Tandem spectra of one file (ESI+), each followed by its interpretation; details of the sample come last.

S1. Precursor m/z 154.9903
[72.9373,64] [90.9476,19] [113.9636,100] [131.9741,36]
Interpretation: Reads as inorganic or metal-containing ion. Elutes at 2.1 min.

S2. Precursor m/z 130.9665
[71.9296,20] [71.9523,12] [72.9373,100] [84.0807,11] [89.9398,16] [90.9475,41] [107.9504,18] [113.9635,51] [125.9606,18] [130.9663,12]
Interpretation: Reads as inorganic or metal-containing ion. Elutes at 2.5 min.

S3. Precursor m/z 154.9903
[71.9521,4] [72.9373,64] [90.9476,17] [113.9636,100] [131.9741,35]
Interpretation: Reads as inorganic or metal-containing ion. Elutes at 2.4 min.

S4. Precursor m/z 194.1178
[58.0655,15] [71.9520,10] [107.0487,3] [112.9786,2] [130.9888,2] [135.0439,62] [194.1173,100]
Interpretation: [M]+ of C11H16NO2; best candidate, uncertain: (4-carboxyphenyl)methyl-trimethylazanium, C[N+](C)(C)Cc1ccc(C(=O)O)cc1. Elutes at 2.5 min.
Peaks: 194.1173 C11H16NO2+ (precursor); 135.0439 C8H7O2+ (loss of C3H9N); 107.0487 C7H7O+ (loss of C4H9NO); 58.0655 C3H8N+
Structure candidates for C11H16NO2 [M]+, most likely first: (4-carboxyphenyl)methyl-trimethylazanium, C[N+](C)(C)Cc1ccc(C(=O)O)cc1 57%; (3-carboxyphenyl)methyl-trimethylazanium, C[N+](C)(C)Cc1cccc(C(=O)O)c1 6%; none of these 37%

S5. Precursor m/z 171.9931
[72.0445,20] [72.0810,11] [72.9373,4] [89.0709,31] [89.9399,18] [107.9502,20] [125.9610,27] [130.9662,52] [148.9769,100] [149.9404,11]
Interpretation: Reads as inorganic or metal-containing ion. Elutes at 2.5 min.

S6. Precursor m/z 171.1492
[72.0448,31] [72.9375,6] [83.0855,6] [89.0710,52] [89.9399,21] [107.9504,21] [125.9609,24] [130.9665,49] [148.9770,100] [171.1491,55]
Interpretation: Tentative composition C9H19N2O+. Much of the strong signal is not assigned to this ion. Elutes at 3.0 min.

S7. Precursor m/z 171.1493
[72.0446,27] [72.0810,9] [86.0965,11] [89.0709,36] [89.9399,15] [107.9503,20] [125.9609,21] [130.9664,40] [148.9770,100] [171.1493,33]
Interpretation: Tentative composition C9H19N2O+. Much of the strong signal is not assigned to this ion. Elutes at 2.2 min.

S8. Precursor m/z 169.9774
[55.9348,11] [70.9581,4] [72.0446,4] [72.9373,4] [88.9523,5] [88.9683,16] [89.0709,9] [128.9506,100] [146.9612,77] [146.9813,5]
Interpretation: Reads as inorganic or metal-containing ion. Elutes at 2.9 min.

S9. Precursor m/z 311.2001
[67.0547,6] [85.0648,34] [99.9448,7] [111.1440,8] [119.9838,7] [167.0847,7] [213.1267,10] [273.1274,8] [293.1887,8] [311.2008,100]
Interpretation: C21H27O2+; most likely C21H26O2 as [M+H]+. No structure assigned. Elutes at 2.8 min.
Peaks: 311.2008 C21H27O2+ (precursor); 293.1887 C21H25O+ (loss of H2O); 213.1267 C15H17O+ (loss of C6H10O); 167.0847 C13H11+; 85.0648 C5H9O+; 67.0547 C5H7+
Structure candidates for C21H26O2 [M+H]+, most likely first: Altrenogest, C=CCC1(O)CCC2C3CCC4=CC(=O)CCC4=C3C=CC21C 30%; 1-[2-butyl-5-(3-hydroxyphenyl)phenyl]pentan-1-one, CCCCC(=O)c1cc(-c2cccc(O)c2)ccc1CCCC 4%; 1-[2-butyl-5-(4-hydroxyphenyl)phenyl]pentan-1-one, CCCCC(=O)c1cc(-c2ccc(O)cc2)ccc1CCCC 3%; none of these 63%

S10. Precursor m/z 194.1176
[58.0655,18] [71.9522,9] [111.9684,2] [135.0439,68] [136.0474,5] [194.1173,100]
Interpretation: [M]+ of C11H16NO2; best candidate, uncertain: (4-carboxyphenyl)methyl-trimethylazanium, C[N+](C)(C)Cc1ccc(C(=O)O)cc1. Elutes at 2.9 min.
Peaks: 194.1173 C11H16NO2+ (precursor); 135.0439 C8H7O2+ (loss of C3H9N); 58.0655 C3H8N+
Structure candidates for C11H16NO2 [M]+, most likely first: (4-carboxyphenyl)methyl-trimethylazanium, C[N+](C)(C)Cc1ccc(C(=O)O)cc1 57%; (3-carboxyphenyl)methyl-trimethylazanium, C[N+](C)(C)Cc1cccc(C(=O)O)c1 6%; none of these 37%

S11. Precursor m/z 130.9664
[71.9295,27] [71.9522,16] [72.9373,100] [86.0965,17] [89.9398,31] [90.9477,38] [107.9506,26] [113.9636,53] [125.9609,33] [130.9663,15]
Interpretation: Reads as inorganic or metal-containing ion. Elutes at 2.9 min.

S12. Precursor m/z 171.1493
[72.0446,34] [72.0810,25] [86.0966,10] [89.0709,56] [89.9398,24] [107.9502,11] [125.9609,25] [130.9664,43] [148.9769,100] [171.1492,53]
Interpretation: Tentative composition C9H19N2O+. Much of the strong signal is not assigned to this ion. Elutes at 2.5 min.

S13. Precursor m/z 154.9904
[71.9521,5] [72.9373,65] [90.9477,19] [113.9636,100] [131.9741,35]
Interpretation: Reads as inorganic or metal-containing ion. Elutes at 2.6 min.

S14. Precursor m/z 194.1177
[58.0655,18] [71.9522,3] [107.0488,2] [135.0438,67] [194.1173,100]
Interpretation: [M]+ of C11H16NO2; best candidate, uncertain: (4-carboxyphenyl)methyl-trimethylazanium, C[N+](C)(C)Cc1ccc(C(=O)O)cc1. Elutes at 2.3 min.
Peaks: 194.1173 C11H16NO2+ (precursor); 135.0438 C8H7O2+ (loss of C3H9N); 58.0655 C3H8N+
Structure candidates for C11H16NO2 [M]+, most likely first: (4-carboxyphenyl)methyl-trimethylazanium, C[N+](C)(C)Cc1ccc(C(=O)O)cc1 58%; (3-carboxyphenyl)methyl-trimethylazanium, C[N+](C)(C)Cc1cccc(C(=O)O)c1 6%; none of these 36%

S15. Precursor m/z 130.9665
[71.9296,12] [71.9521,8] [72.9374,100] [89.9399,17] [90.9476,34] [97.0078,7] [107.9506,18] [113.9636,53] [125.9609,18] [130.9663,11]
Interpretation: Reads as inorganic or metal-containing ion. Elutes at 2.2 min.

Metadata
Organism: Rattus norvegicus
Mass spectrometer: Q Exactive
Run details: setting: site MI; extract: 50% MeOH; material: cecum; method: C18 reverse phase, positive mode, Q Exactive
Title: CMI - SEED - Cecum Metabolomics
